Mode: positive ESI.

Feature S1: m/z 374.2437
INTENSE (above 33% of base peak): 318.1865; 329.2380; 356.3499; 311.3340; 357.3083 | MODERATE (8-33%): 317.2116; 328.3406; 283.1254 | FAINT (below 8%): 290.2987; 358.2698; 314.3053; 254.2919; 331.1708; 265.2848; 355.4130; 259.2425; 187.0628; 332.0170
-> Tentative composition C21H32N3O3+. This ion alone may not settle the call. Some main peaks are unassigned, so the spectrum may be mixed. RT = 9.9 min

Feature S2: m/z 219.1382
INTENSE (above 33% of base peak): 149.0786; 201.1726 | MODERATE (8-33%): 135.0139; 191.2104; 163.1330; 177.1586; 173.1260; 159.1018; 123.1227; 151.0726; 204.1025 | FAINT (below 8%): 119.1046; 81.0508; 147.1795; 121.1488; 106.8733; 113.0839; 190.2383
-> Ion formula C14H19O2+; adduct and structure open. A better scan would help confirm this. Some main peaks are unassigned, so the spectrum may be mixed. RT = 10.2 min

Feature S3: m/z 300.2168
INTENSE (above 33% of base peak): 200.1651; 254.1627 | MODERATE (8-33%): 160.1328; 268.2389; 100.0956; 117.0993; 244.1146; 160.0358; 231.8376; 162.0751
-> C16H30NO4+; most likely C16H29NO4 as [M+H]+. No structure assigned. RT = 10.2 min

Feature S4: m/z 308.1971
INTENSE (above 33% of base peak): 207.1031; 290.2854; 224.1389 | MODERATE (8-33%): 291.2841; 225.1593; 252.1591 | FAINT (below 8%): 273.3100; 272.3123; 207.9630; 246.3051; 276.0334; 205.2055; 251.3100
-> Ion formula C16H26N3O3+; adduct and structure open. A better scan would help confirm this. RT = 10.5 min

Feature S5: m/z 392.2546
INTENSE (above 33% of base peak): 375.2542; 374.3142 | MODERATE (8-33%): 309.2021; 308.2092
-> Ion formula C21H34N3O4+; adduct and structure open. A better scan would help confirm this. RT = 10.5 min

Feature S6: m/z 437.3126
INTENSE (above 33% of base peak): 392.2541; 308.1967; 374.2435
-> Tentative composition C23H41N4O4+. RT = 10.6 min.
Peak formulas, by exact mass: m/z 392.2541 C21H34N3O4+ (C2H7N lost) | m/z 374.2435 C21H32N3O3+ (C2H9NO lost) | m/z 308.1967 C16H26N3O3+

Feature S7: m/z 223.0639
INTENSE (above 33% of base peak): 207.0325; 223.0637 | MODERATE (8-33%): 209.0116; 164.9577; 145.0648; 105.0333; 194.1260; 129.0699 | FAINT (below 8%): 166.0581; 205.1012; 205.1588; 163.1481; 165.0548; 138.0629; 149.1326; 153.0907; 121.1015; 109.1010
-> Likely siloxane background ion. RT = 10.1 min

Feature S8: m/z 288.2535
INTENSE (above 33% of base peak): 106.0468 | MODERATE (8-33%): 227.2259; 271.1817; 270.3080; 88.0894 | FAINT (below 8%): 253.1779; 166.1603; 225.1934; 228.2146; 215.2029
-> Ion formula C16H34NO3+; adduct and structure open. A better scan would help confirm this. Some main peaks are unassigned, so the spectrum may be mixed. RT = 10.4 min

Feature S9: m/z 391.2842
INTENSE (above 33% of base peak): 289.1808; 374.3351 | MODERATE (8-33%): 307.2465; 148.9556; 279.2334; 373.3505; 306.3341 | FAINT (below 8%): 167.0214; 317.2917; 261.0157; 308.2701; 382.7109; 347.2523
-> Tentative composition C24H39O4+. Some main peaks are unassigned, so the spectrum may be mixed. RT = 10.3 min

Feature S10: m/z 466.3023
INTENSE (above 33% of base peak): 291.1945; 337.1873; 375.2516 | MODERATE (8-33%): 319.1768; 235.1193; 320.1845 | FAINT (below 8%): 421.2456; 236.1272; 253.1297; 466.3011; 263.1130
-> No annotation. RT = 9.8 min

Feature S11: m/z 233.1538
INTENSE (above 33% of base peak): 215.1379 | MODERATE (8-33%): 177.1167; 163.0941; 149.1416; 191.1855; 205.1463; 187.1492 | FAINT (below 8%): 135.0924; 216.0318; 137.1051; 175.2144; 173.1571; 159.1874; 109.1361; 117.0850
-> Ion formula C15H21O2+; adduct and structure open. A better scan would help confirm this. Some main peaks are unassigned, so the spectrum may be mixed. RT = 10.3 min

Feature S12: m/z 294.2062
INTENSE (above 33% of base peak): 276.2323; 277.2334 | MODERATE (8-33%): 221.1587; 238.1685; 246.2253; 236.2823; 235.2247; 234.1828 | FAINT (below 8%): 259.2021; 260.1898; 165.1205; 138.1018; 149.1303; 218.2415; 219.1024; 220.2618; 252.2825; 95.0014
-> Tentative composition C17H28NO3+. Some main peaks are unassigned, so the spectrum may be mixed. RT = 9.9 min

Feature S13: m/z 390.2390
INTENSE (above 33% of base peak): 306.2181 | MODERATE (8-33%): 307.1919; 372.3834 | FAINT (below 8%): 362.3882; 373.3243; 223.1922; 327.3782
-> Tentative composition C21H32N3O4+. A better scan would help confirm this. RT = 10.3 min.
Peak formulas, by exact mass: m/z 307.1919 C18H27O4+ (C3H5N3 lost) | m/z 306.2181 C17H28N3O2+ (C4H4O2 lost)

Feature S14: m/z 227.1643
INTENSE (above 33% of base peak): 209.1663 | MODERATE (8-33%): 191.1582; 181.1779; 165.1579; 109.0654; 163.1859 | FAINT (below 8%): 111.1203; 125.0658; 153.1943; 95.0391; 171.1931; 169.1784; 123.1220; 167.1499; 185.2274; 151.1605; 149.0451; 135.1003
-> Ion formula C13H23O3+; adduct and structure open. A better scan would help confirm this. Some main peaks are unassigned, so the spectrum may be mixed. RT = 10.6 min

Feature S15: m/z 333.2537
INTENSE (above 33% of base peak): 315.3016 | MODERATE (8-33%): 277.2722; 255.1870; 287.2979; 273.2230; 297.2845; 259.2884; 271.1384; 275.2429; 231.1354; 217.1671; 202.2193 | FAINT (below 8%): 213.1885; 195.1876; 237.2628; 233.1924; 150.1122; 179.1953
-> Tentative composition C20H33N2O2+. A better scan would help confirm this. Some main peaks are unassigned, so the spectrum may be mixed. RT = 10.6 min

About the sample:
Organism or sample type: Homo sapiens
MS platform: LTQ Orbitrap Velos
Sample: treatment: mock infection (no virus); material: primary lung fibroblasts; time: 48 h; method: lipidomics LC-MS/MS, positive mode, HSS T3, LTQ Orbitrap Velos
Project: Primary human fibroblasts lipidome response to an icMERS coronavirus
MassIVE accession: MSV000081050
